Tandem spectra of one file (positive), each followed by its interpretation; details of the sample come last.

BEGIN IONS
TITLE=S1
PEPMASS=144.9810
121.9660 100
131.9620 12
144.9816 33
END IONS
Reads as inorganic or metal-containing ion. (p = 0.80). Eluted at 9.8 min.

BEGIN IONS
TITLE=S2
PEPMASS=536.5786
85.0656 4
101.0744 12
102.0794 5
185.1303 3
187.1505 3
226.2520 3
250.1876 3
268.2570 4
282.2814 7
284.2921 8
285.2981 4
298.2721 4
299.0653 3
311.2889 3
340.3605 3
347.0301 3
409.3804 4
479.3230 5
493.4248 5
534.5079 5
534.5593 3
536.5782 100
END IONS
Best ion formula, uncertain: C36H74NO+. A better scan would help confirm this. Eluted at 9.8 min.

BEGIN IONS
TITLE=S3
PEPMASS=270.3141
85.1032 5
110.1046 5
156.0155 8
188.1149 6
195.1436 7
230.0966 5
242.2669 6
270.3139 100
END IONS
The ion is C18H40N+. A better scan would help confirm this. Eluted at 9.2 min.

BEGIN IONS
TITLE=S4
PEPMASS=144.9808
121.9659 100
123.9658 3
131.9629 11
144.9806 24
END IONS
Reads as inorganic or metal-containing ion. (p = 0.80). Eluted at 9.7 min.

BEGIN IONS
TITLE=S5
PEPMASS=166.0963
83.0623 2
84.0469 3
85.0489 3
120.0832 4
122.1060 2
123.0790 2
124.0863 60 C6H10N3+ (C2H2O lost)
125.0744 4
126.0515 4
148.0858 11 C8H10N3+ (H2O lost)
149.0988 2
166.0973 100 C8H12N3O+ precursor
END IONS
Ion C8H12N3O+, likely [M+H]+ of C8H11N3O; structure open. A better scan would help confirm this. (p = 0.79). Eluted at 9.3 min.
Candidates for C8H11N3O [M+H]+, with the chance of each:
  CC(=O)Nc1cnc(C)nc1C (in silico) 0.05
  N-(2,5-dimethylpyrimidin-4-yl)acetamide, CC(=O)Nc1nc(C)ncc1C (in silico) 0.05
  N-(4,6-dimethylpyrimidin-2-yl)acetamide, CC(=O)Nc1nc(C)cc(C)n1 0.04
  1-(4,6-dimethyl-1,3,5-triazin-2-yl)propan-2-one, CC(=O)Cc1nc(C)nc(C)n1 0.04
  none of these 0.82

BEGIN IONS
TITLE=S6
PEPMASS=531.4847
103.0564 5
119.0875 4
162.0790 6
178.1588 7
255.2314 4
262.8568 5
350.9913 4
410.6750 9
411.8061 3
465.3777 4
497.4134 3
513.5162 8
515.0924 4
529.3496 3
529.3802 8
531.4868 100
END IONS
Best ion formula, uncertain: C32H64N2NaO2+. This ion alone may not settle the call. Eluted at 9.7 min.

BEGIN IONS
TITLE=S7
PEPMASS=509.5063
107.0848 9 C8H11+
133.0829 9
171.0635 7
253.2644 14 C16H33N2+
254.2468 49 C16H32NO+
255.2503 29
270.0048 10
271.2543 8
271.2866 16
281.3073 11
282.2786 63 C18H36NO+
282.9227 9
283.2831 22
299.3052 22 C18H39N2O+
300.3219 9
301.3076 7
309.3138 9 C21H41O+
345.1989 8
467.2091 11
506.3502 11
507.3265 12
509.5003 100 C32H65N2O2+ precursor
END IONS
Best ion formula, uncertain: C32H65N2O2+. A better scan would help confirm this. (p = 0.77). Eluted at 9.7 min.
Candidates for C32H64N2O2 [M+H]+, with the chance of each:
  N-[2-(tetradecanoylamino)ethyl]hexadecanamide, CCCCCCCCCCCCCCCC(=O)NCCNC(=O)CCCCCCCCCCCCC 0.11
  N-[4-(tetradecanoylamino)butyl]tetradecanamide, CCCCCCCCCCCCCC(=O)NCCCCNC(=O)CCCCCCCCCCCCC 0.03
  none of these 0.86

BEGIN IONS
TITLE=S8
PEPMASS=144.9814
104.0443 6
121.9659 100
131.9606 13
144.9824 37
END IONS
Reads as inorganic or metal-containing ion. (p = 0.80). Eluted at 9.3 min.

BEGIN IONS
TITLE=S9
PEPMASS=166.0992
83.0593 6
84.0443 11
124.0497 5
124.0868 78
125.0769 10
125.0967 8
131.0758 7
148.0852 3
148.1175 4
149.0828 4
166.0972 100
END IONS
Low-mass fragments fit 125.0967 C8H13O+, 84.0443 C4H6NO+. Formula: undetermined. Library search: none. Eluted at 9.2 min.

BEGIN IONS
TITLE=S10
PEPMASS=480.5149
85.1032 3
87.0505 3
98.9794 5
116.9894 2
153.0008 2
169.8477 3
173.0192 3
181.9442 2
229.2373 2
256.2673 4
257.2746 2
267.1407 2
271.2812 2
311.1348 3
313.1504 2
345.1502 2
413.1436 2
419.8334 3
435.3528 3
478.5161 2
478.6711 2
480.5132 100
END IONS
Best ion formula, uncertain: C32H66NO+. A better scan would help confirm this. Eluted at 9.5 min.

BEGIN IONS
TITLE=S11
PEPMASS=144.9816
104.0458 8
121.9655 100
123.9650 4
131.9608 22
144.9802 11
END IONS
Reads as inorganic or metal-containing ion. (p = 0.80). Eluted at 9.3 min.

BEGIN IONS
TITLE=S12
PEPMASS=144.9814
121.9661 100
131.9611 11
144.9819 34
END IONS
Reads as inorganic or metal-containing ion. (p = 0.80). Eluted at 9.6 min.

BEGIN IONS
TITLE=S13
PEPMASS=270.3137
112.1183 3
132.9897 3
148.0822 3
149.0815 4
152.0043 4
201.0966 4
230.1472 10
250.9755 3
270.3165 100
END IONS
Best ion formula, uncertain: C18H40N+. A better scan would help confirm this. Eluted at 9.8 min.

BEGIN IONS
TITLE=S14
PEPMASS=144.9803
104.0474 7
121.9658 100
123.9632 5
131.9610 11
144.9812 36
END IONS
Reads as inorganic or metal-containing ion. (p = 0.80). Eluted at 9.3 min.

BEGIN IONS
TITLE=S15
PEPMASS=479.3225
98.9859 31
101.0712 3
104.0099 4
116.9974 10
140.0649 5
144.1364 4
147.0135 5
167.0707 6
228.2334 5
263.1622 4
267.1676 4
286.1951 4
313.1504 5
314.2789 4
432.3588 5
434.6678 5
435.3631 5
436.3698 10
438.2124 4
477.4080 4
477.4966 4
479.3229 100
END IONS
Low-mass fragments fit 167.0707 C9H11O3+, 101.0712 C4H9N2O+. Formula: undetermined. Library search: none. Eluted at 9.7 min.

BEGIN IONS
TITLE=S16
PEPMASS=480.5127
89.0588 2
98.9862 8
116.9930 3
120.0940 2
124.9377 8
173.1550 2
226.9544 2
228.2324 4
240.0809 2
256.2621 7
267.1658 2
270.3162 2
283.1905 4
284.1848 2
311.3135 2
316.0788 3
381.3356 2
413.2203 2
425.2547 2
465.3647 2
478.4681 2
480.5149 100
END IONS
Best ion formula, uncertain: C32H66NO+. A better scan would help confirm this. Eluted at 9.5 min.

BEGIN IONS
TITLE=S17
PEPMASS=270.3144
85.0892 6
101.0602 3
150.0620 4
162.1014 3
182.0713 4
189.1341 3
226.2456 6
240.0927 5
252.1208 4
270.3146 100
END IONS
Best ion formula, uncertain: C18H40N+. A better scan would help confirm this. Eluted at 9.5 min.

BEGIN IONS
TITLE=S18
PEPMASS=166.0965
84.0481 4
87.0410 3
121.9683 3
124.0863 80 C6H10N3+ (C2H2O lost)
125.0714 6 C6H9N2O+ (C2H3N lost)
148.0821 3
149.0909 3
166.0965 100 C8H12N3O+ precursor
END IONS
Ion C8H12N3O+, likely [M+H]+ of C8H11N3O; structure open. (p = 0.90). Eluted at 9.3 min.
Candidates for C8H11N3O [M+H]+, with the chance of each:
  CC(=O)Nc1ccc(C)c(N)n1 (in silico) 0.08
  CC(=O)Nc1cc(C)cc(N)n1 (in silico) 0.04
  CC(=O)Nc1nc(N)ccc1C (in silico) 0.03
  none of these 0.85

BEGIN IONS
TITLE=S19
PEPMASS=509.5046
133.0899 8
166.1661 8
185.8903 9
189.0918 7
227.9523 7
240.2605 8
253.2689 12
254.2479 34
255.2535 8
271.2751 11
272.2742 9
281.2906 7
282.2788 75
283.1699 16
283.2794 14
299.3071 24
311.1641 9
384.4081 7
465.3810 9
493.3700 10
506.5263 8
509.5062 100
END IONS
Best ion formula, uncertain: C32H65N2O2+. Eluted at 9.7 min.

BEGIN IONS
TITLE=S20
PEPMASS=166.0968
83.0609 3 C4H7N2+ (C4H5NO lost)
84.0448 2
107.0860 2
124.0869 54 C6H10N3+ (C2H2O lost)
125.0897 4
138.0688 3
148.0867 7 C8H10N3+ (H2O lost)
149.0557 2
150.0755 2
151.0163 2
166.0965 100 C8H12N3O+ precursor
END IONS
Ion C8H12N3O+, likely [M+H]+ of C8H11N3O; structure open. (p = 0.87). Eluted at 9.3 min.
Candidates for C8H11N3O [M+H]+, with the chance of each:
  CC(=O)Nc1ccc(C)c(N)n1 (in silico) 0.08
  CC(=O)Nc1cc(C)cc(N)n1 (in silico) 0.04
  CC(=O)Nc1nc(N)ccc1C (in silico) 0.03
  none of these 0.85

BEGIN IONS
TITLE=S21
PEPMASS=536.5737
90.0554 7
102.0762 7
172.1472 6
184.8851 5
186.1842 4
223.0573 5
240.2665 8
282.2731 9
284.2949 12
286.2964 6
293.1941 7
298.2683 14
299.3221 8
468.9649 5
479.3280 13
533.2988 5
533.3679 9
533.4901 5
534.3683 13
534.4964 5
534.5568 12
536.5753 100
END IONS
Best ion formula, uncertain: C36H74NO+. A better scan would help confirm this. Eluted at 9.7 min.

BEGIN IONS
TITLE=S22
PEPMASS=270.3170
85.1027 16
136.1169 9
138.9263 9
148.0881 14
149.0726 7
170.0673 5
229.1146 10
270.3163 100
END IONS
Best ion formula, uncertain: C18H40N+. A better scan would help confirm this. Eluted at 9.2 min.

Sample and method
Sample origin: Homo sapiens
Mass spectrometer: maXis impact HD
This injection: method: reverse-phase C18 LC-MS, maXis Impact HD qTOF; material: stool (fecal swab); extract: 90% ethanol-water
Dataset: American Gut Phase 1 - Metabolomics
